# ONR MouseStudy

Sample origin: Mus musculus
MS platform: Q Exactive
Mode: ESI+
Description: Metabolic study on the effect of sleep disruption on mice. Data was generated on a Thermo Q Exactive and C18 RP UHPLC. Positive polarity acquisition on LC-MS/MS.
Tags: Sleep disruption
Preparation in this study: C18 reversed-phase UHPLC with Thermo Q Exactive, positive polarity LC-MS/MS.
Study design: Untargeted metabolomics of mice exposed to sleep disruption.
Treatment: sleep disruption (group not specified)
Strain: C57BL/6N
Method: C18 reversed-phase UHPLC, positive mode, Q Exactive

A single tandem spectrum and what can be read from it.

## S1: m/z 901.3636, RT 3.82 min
tall: 70.0654 [C4H8N+], 86.0967 [C5H12N+], 120.0807 [C8H10N+], 901.3608 [C48H54N4NaO12+ precursor]
medium: 72.0811 [C4H10N+], 84.0444 [C4H6NO+], 84.0809 [C5H10N+], 85.0285 [C4H5O2+], 97.0280 [C5H5O2+], 109.0284 [C6H5O2+], 110.0710 [C5H8N3+], 127.0389 [C6H7O3+], 129.1028 [C6H13N2O+], 136.0758 [C8H10NO+], 171.0765 [C7H11N2O3+], 177.0545 [C10H9O3+]
short: 57.9124, 72.0723, 532.5626, 637.2153
Assignment: C48H54N4NaO12+; most likely C48H54N4O12 as [M+Na]+. No structure assigned. Another ion of the same compound would help confirm this. Confidence 0.87.
